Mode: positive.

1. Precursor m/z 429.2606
429.2604 : 999 [precursor]
149.0957 : 155 [C10H13O+]
95.0853 : 78 [C7H11+]
81.0700 : 54 [C6H9+]
109.1011 : 47 [C8H13+]
161.1325 : 43 [C12H17+]
135.1165 : 39 [C10H15+]
189.1273 : 36 [C13H17O+]
147.1167 : 33 [C11H15+]
202.1671 : 32
119.0855 : 29 [C9H11+]
187.1482 : 27 [C14H19+]
271.2047 : 25 [C19H27O+]
155.1414 : 25
123.1166 : 24 [C9H15+]
352.7562 : 24
151.8110 : 24
69.0700 : 24 [C5H9+]
Result: Tentative composition C24H38NaO5+. Estimated probability 0.55. tR 6.4 min.

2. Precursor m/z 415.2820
273.2209 : 999 [C19H29O+]
161.1325 : 452 [C12H17+]
255.2109 : 359 [C19H27+]
165.0911 : 216 [C10H13O2+]
121.1010 : 150 [C9H13+]
147.1165 : 138 [C11H15+]
253.1940 : 100
203.1066 : 86 [C13H15O2+]
159.1167 : 47 [C12H15+]
145.1010 : 45 [C11H13+]
271.2055 : 44 [C19H27O+]
133.1009 : 43 [C10H13+]
81.0698 : 42 [C6H9+]
274.2241 : 39
83.0856 : 38
173.1317 : 37
95.0856 : 36
135.1170 : 35
Result: [M+Na]+ of C24H40O4; a weak lead is ChenoDeoxyCholic acid, CC(CCC(=O)O)C1CCC2C3C(O)CC4CC(O)CCC4(C)C3CCC12C or something close to it. Estimated probability 0.50. tR 6.7 min.
Possible structures for C24H40O4 [M+Na]+ (probability): 0.08 Deoxycholic acid, CC(CCC(=O)O)C1CCC2C3CCC4CC(O)CCC4(C)C3CC(O)C12C; 0.06 CC(CCC(=O)O)C1CCC2C3CCC4CC(O)CCC4(C)C3C(O)CC12C; 0.04 Avideoxycholic acid, CC(CCC(=O)O)C1C(O)CC2C3CCC4CC(O)CCC4(C)C3CCC21C; 0.04 Isodeoxycholic acid, CC(CCC(=O)O)C1CCC2C3C(O)CC4CCCCC4(C)C3CC(O)C12C; 0.03 ChenoDeoxyCholic acid, CC(CCC(=O)O)C1CCC2C3C(O)CC4CC(O)CCC4(C)C3CCC12C; 0.75 none of these

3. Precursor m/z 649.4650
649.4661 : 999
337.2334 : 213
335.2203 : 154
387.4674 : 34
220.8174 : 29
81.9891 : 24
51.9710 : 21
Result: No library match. Ranked ion formulas (unconfirmed): C36H66NaO8+ (67% of fragment height). tR 6.8 min.

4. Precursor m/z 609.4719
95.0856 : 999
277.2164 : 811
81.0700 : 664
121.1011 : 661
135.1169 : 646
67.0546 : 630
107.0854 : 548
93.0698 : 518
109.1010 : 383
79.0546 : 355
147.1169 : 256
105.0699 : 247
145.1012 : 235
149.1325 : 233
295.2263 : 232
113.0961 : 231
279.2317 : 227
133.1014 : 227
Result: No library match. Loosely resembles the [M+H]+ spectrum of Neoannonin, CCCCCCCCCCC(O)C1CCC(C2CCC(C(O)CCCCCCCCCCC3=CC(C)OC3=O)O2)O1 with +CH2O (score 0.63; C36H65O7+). Ranked ion formulas (unconfirmed): C36H65O7+ (100% of fragment height). If right, neutral C36H64O7, [M+H]+. Under C36H65O7+: assigned ions: 295.2263 C18H31O3+, 279.2317 C18H31O2+, 277.2164 C18H29O2+, 149.1325 C11H17+, 147.1169 C11H15+, 145.1012 C11H13+, 135.1169 C10H15+, 133.1014 C10H13+, 121.1011 C9H13+, 113.0961 C7H13O+, 109.1010 C8H13+, 107.0854 C8H11+, 105.0699 C8H9+, 95.0856 C7H11+, 93.0698 C7H9+, 81.0700 C6H9+, 79.0546 C6H7+, 67.0546 C5H7+. tR 6.8 min.

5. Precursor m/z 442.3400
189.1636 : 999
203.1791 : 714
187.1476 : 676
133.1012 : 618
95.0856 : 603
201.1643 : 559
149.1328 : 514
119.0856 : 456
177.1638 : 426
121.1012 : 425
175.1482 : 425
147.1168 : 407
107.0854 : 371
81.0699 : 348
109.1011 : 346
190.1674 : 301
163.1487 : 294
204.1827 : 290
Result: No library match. Formula: undetermined. By mass alone: 163.1487 C12H19+, 149.1328 C11H17+, 147.1168 C11H15+, 133.1012 C10H13+, 121.1012 C9H13+, 119.0856 C9H11+, 109.1011 C8H13+, 107.0854 C8H11+, 95.0856 C7H11+, 81.0699 C6H9+. tR 7.7 min.

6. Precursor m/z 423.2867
155.0103 : 999 [C3H8O5P+]
183.0418 : 638 [C5H12O5P+]
98.9843 : 441 [H4O4P+]
81.0699 : 150 [C6H9+]
109.1012 : 136 [C8H13+]
95.0855 : 122 [C7H11+]
69.0701 : 82 [C5H9+]
57.0338 : 81 [C3H5O+]
57.0703 : 75 [C4H9+]
93.0697 : 70 [C7H9+]
83.0854 : 70 [C6H11+]
71.0856 : 70 [C5H11+]
121.1008 : 67 [C9H13+]
145.1012 : 63 [C11H13+]
124.1326 : 59
62.9984 : 59
118.9914 : 53
Result: Likely the lipid LPA O-18:1 (C21H43O6P, [M+H]+). Estimated probability 0.74. tR 7.8 min.

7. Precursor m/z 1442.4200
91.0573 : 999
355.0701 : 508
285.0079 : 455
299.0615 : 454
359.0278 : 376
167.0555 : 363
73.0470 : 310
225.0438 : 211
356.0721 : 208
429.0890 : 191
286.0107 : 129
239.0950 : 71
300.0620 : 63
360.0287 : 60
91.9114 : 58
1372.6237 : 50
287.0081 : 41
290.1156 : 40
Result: Reads as siloxane background ion. Estimated probability 0.95. tR 10.1 min.

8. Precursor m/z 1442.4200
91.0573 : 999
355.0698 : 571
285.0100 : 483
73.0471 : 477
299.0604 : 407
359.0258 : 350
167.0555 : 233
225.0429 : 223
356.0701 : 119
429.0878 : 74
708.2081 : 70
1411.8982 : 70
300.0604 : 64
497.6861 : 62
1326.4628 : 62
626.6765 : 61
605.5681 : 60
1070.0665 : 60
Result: Reads as siloxane background ion. Estimated probability 0.95. tR 10.6 min.

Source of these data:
Organism: Mus musculus
MS platform: Q Exactive
Study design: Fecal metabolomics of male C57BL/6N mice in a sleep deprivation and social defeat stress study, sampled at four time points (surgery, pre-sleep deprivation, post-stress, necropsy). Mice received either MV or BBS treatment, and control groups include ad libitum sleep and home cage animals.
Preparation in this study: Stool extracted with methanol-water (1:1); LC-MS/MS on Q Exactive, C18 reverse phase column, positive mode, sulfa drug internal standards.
Sample metadata: strain: C57BL/6N; material: stool; latitude and longitude as deposited: 42.06 N, 87.67 W; treatment: BBS (control); time: pre sleep deprivation; method: C18 reverse phase, positive mode, Q Exactive; extract: methanol-water (1:1); sleep: ad libitum
Project: ONR Primary - Stool
Keywords: sleep, GNPS, ONR, Stool, Metabolomics
